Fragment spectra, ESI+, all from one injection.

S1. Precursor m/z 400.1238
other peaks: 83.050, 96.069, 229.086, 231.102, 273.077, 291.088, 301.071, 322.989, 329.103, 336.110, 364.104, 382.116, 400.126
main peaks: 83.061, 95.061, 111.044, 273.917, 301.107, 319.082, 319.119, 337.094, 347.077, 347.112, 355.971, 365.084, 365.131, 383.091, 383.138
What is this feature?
Ion formula probably C17H22NO10+. Eluted at 1.6 min.

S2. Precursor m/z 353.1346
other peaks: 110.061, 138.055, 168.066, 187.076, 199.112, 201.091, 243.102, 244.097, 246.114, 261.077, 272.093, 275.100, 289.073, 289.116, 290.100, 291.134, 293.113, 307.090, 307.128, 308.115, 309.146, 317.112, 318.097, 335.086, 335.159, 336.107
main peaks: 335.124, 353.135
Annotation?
Ion formula probably C16H21N2O7+. Eluted at 1.6 min.
Annotated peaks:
  110.061 C6H8NO+
  138.055 C7H8NO2+
  168.066 C8H10NO3+
  187.076 C12H11O2+
  199.112 C14H15O+
  201.091 C13H13O2+
  243.102 C15H15O3+
  244.097 C14H14NO3+
  246.114 C14H16NO3+
  261.077 C14H13O5+ loss of C2H8N2O2
  272.093 C15H14NO4+ loss of CH7NO3
  275.100 C11H17NO7+•
  289.116 C12H19NO7+•
  291.134 C15H19N2O4+ loss of CH2O3
  309.146 C15H21N2O5+ loss of CO2
  318.097 C16H16NO6+ loss of H2O + NH3
  335.124 C16H19N2O6+ loss of H2O
  353.135 precursor

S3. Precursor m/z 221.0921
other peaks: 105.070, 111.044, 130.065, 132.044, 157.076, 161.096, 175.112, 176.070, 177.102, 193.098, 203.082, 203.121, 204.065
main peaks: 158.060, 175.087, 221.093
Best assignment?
Tentatively Oxindolylalanine, NC(CC1C(=O)Nc2ccccc21)C(=O)O (C11H12N2O3, [M+H]+). Eluted at 1.7 min.
Chance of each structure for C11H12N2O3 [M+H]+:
  Oxindolylalanine, NC(CC1C(=O)Nc2ccccc21)C(=O)O: 63%
  O=C(O)C1CC2c3ccccc3NOC2N1: 4%
  2-(3-amino-2-oxo-3,4-dihydro-1H-quinolin-4-yl)acetic acid, NC1C(=O)Nc2ccccc2C1CC(=O)O: 4%
  O=C(O)C1CC2(O)c3ccccc3NC2N1: 3%
  not listed: 26%
Annotated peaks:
  130.065 C9H8N+ loss of C2H5NO3
  132.044 C8H6NO+ loss of C3H7NO2
  157.076 C10H9N2+ loss of CH2O2 + H2O
  158.060 C10H8NO+ loss of CH5NO2
  175.087 C10H11N2O+ loss of CH2O2
  177.102 C10H13N2O+ loss of CO2
  203.082 C11H11N2O2+ loss of H2O
  221.093 precursor

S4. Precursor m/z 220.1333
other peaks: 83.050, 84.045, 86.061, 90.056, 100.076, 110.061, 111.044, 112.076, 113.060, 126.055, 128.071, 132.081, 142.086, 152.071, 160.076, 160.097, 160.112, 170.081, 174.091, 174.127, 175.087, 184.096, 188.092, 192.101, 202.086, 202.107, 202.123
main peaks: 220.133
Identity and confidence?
Likely formula C13H17NO2 ([M+H]+, ion C13H18NO2+). Eluted at 1.7 min.
Annotated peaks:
  83.050 C5H7O+
  84.045 C4H6NO+
  86.061 C4H8NO+
  90.056 C3H8NO2+
  100.076 C5H10NO+
  110.061 C6H8NO+
  111.044 C6H7O2+
  112.076 C6H10NO+
  113.060 C6H9O2+
  126.055 C6H8NO2+ loss of C7H10
  128.071 C6H10NO2+ loss of C7H8
  132.081 C9H10N+ loss of C4H8O2
  142.086 C7H12NO2+ loss of C6H6
  152.071 C8H10NO2+ loss of C5H8
  160.076 C10H10NO+ loss of C3H8O
  160.112 C11H14N+ loss of C2H4O2
  202.123 C13H16NO+ loss of H2O
  220.133 precursor

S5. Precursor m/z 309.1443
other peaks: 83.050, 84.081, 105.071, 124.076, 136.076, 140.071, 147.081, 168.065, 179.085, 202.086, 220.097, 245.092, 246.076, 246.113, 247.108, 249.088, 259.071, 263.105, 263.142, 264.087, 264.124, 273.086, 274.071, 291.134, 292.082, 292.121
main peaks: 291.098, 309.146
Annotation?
Ion formula probably C15H21N2O5+. Eluted at 1.7 min.

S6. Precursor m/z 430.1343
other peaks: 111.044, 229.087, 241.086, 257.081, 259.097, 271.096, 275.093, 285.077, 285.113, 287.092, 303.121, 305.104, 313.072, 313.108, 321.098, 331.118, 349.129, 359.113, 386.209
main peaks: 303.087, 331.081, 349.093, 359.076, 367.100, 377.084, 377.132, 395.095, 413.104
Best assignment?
Composition C18H24NO11+; not identified further. Eluted at 1.7 min.
Annotated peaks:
  111.044 C6H7O2+
  229.087 C14H13O3+
  241.086 C15H13O3+
  257.081 C15H13O4+
  259.097 C15H15O4+
  271.096 C16H15O4+
  275.093 C15H15O5+
  285.077 C16H13O5+
  285.113 C17H17O4+
  287.092 C16H15O5+
  303.087 C16H15O6+
  305.104 C16H17O6+
  313.072 C17H13O6+
  321.098 C16H17O7+
  331.081 C17H15O7+ loss of CH9NO4
  349.093 C17H17O8+ loss of CH7NO3
  377.132 C15H23NO10+•

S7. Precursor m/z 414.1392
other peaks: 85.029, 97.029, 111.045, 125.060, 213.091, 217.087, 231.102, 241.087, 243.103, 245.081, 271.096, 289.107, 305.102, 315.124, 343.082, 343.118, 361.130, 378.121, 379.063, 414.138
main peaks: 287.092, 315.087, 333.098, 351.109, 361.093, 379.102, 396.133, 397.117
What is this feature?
Likely formula C18H20O10 ([M+NH4]+, ion C18H24NO10+). Eluted at 1.7 min.
Annotated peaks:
  85.029 C4H5O2+
  97.029 C5H5O2+
  111.045 C6H7O2+
  125.060 C7H9O2+
  213.091 C14H13O2+
  217.087 C13H13O3+
  231.102 C14H15O3+
  241.087 C15H13O3+
  243.103 C15H15O3+
  245.081 C14H13O4+
  287.092 C16H15O5+
  289.107 C16H17O5+
  315.087 C17H15O6+ loss of CH9NO4
  333.098 C17H17O7+ loss of CH7NO3
  343.082 C18H15O7+ loss of H9NO3
  351.109 C17H19O8+ loss of CH5NO2
  361.093 C18H17O8+ loss of 2 H2O + NH3
  379.102 C18H19O9+ loss of H2O + NH3
  414.138 precursor

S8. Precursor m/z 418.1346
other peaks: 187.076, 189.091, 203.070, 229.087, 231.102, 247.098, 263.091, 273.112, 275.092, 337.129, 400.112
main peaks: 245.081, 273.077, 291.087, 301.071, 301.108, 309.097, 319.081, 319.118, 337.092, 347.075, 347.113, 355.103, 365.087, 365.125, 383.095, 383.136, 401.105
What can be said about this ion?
Ion formula probably C17H24NO11+. Eluted at 1.9 min.
Annotated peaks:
  187.076 C12H11O2+
  189.091 C12H13O2+
  203.070 C12H11O3+
  229.087 C14H13O3+
  231.102 C14H15O3+
  245.081 C14H13O4+
  247.098 C14H15O4+
  263.091 C14H15O5+
  273.077 C15H13O5+
  273.112 C16H17O4+
  275.092 C15H15O5+
  291.087 C15H15O6+
  301.071 C16H13O6+
  309.097 C15H17O7+
  319.081 C16H15O7+ loss of CH9NO4
  337.092 C16H17O8+ loss of CH7NO3
  355.103 C16H19O9+ loss of CH5NO2
  365.087 C17H17O9+ loss of 2 H2O + NH3

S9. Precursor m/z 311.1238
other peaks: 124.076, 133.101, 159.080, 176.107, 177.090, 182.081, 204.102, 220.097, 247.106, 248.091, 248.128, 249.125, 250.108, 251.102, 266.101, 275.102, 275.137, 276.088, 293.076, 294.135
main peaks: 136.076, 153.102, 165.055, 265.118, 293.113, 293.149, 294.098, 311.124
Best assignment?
Tentatively NC(=O)CCC(NC(Cc1ccc(O)cc1)C(=O)O)C(=O)O or a related isomer (C14H18N2O6, [M+H]+). Class: Carboxylic acids and derivatives. Eluted at 1.9 min.
Chance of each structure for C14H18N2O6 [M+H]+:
  NC(=O)CCC(NC(Cc1ccc(O)cc1)C(=O)O)C(=O)O: 17%
  not listed: 83%
Annotated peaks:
  124.076 C7H10NO+
  136.076 C8H10NO+
  153.102 C8H13N2O+
  159.080 C11H11O+
  165.055 C9H9O3+
  176.107 C11H14NO+
  182.081 C9H12NO3+
  204.102 C12H14NO2+
  220.097 C12H14NO3+ loss of C2H5NO3
  249.125 C13H17N2O3+ loss of CH2O3
  250.108 C13H16NO4+ loss of CH3NO2
  276.088 C14H14NO5+ loss of H2O + NH3
  293.113 C14H17N2O5+ loss of H2O
  294.098 C14H16NO6+ loss of NH3
  311.124 precursor

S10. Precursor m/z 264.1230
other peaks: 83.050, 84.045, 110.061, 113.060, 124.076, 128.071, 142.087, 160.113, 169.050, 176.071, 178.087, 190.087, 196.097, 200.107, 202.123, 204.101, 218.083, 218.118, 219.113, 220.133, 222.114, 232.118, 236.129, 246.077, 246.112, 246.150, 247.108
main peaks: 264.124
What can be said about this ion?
Composition C14H18NO4+; not identified further. Eluted at 1.9 min.
Annotated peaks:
  83.050 C5H7O+
  84.045 C4H6NO+
  110.061 C6H8NO+
  113.060 C6H9O2+
  124.076 C7H10NO+
  128.071 C6H10NO2+
  142.087 C7H12NO2+
  160.113 C11H14N+
  169.050 C8H9O4+ loss of C6H9N
  176.071 C10H10NO2+ loss of C4H8O2
  178.087 C10H12NO2+ loss of C4H6O2
  190.087 C11H12NO2+ loss of C3H6O2
  196.097 C10H14NO3+ loss of C4H4O
  200.107 C13H14NO+ loss of CH2O2 + H2O
  202.123 C13H16NO+ loss of CH2O3
  218.083 C12H12NO3+ loss of C2H6O
  218.118 C13H16NO2+ loss of CH2O2
  222.114 C12H16NO3+ loss of C2H2O
  236.129 C13H18NO3+ loss of CO
  264.124 precursor

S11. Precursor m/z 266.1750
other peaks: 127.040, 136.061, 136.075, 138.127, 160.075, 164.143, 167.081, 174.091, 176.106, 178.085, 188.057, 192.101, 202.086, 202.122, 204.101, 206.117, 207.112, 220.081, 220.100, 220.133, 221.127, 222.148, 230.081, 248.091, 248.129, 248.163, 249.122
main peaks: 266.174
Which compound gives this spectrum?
Precursor loses C2H6O to 220.133. Small ions: 127.040 C6H7O3+. Eluted at 1.9 min.

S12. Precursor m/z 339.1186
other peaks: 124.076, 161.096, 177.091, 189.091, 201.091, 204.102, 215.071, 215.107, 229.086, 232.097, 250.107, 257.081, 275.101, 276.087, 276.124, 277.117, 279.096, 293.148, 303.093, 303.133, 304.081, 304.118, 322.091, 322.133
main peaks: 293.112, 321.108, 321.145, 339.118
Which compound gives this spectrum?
Likely formula C15H18N2O7 ([M+H]+, ion C15H19N2O7+). Eluted at 1.9 min.

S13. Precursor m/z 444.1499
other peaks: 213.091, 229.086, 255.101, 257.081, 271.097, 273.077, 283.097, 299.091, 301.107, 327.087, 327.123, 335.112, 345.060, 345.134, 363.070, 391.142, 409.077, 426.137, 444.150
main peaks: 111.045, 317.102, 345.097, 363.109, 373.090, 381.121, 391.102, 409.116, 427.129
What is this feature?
Likely formula C19H22O11 ([M+NH4]+, ion C19H26NO11+). Eluted at 1.9 min.
Annotated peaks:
  111.045 C6H7O2+
  213.091 C14H13O2+
  229.086 C14H13O3+
  271.097 C16H15O4+
  283.097 C17H15O4+
  299.091 C17H15O5+
  317.102 C17H17O6+
  327.087 C18H15O6+
  345.097 C18H17O7+ loss of CH9NO4
  363.109 C18H19O8+ loss of CH7NO3
  391.102 C19H19O9+ loss of 2 H2O + NH3
  444.150 precursor

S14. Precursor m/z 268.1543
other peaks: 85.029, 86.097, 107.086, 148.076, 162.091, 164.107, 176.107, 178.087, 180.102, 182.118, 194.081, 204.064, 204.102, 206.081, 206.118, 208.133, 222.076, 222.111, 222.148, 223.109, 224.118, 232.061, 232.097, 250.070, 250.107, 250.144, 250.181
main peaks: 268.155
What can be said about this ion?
Composition C14H22NO4+; not identified further. Eluted at 1.9 min.

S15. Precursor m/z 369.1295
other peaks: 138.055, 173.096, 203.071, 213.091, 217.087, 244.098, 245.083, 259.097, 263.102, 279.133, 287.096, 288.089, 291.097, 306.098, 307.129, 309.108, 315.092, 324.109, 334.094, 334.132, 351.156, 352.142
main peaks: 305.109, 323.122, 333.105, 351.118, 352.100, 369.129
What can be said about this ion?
Composition C16H21N2O8+; not identified further. This scan alone may not settle the call. Eluted at 2.0 min.

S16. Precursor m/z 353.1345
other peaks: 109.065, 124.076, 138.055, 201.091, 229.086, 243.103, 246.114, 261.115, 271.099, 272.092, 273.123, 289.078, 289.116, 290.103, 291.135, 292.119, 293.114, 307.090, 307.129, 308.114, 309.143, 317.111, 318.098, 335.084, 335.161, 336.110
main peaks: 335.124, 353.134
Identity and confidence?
Ion formula probably C16H21N2O7+. Eluted at 2.0 min.
Annotated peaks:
  109.065 C7H9O+
  124.076 C7H10NO+
  138.055 C7H8NO2+
  201.091 C13H13O2+
  229.086 C14H13O3+
  243.103 C15H15O3+
  246.114 C14H16NO3+
  272.092 C15H14NO4+ loss of CH7NO3
  289.116 C12H19NO7+•
  290.103 C15H16NO5+ loss of CH5NO2
  291.135 C15H19N2O4+ loss of CH2O3
  292.119 C15H18NO5+ loss of CH3NO2
  293.114 C14H17N2O5+ loss of C2H4O2
  308.114 C15H18NO6+ loss of CH3NO
  318.098 C16H16NO6+ loss of H2O + NH3
  335.124 C16H19N2O6+ loss of H2O
  353.134 precursor

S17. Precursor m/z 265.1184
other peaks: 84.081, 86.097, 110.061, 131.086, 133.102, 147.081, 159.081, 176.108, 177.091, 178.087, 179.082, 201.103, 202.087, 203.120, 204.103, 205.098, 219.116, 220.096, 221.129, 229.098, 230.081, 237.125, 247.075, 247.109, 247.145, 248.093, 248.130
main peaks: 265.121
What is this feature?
Precursor loses NH3 to 248.093, H2O to 247.109, 2 H2O to 229.098, CO2 to 221.129. Small ions: 131.086 C10H11+, 110.061 C6H8NO+, 84.081 C5H10N+. Commonly read as 84.081 (lysine or pipecolate immonium), though other structures fit. Eluted at 2.0 min.

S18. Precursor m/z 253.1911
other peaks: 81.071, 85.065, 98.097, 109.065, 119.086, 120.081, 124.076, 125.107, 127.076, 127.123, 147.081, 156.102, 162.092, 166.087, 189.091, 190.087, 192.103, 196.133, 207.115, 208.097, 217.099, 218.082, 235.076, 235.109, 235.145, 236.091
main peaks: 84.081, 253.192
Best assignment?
Ion formula probably C14H25N2O2+. This ion alone may not settle the call. Eluted at 2.0 min.
Annotated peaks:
  81.071 C6H9+
  84.081 C5H10N+
  85.065 C5H9O+
  98.097 C6H12N+
  109.065 C7H9O+
  120.081 C8H10N+
  125.107 C7H13N2+
  127.076 C7H11O2+
  127.123 C7H15N2+
  156.102 C8H14NO2+ loss of C6H11N
  166.087 C9H12NO2+ loss of C5H13N
  196.133 C11H18NO2+ loss of C3H7N
  253.192 precursor

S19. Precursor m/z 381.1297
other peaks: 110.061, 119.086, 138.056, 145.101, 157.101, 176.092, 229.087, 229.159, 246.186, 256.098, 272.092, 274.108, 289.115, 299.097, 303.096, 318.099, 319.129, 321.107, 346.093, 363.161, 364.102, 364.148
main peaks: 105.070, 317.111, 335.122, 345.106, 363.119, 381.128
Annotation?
Ion formula probably C17H21N2O8+. This scan alone may not settle the call. Eluted at 2.0 min.
Annotated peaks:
  105.070 C8H9+
  110.061 C6H8NO+
  119.086 C9H11+
  138.056 C7H8NO2+
  145.101 C11H13+
  157.101 C12H13+
  176.092 C7H14NO4+
  229.087 C14H13O3+
  256.098 C15H14NO3+
  272.092 C15H14NO4+
  274.108 C15H16NO4+
  303.096 C12H17NO8+•
  317.111 C13H19NO8+•
  319.129 C16H19N2O5+ loss of CH2O3
  346.093 C17H16NO7+ loss of H2O + NH3
  363.119 C17H19N2O7+ loss of H2O
  381.128 precursor

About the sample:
Source given for the study: environmental samples
Acquired on: Q Exactive
Preparation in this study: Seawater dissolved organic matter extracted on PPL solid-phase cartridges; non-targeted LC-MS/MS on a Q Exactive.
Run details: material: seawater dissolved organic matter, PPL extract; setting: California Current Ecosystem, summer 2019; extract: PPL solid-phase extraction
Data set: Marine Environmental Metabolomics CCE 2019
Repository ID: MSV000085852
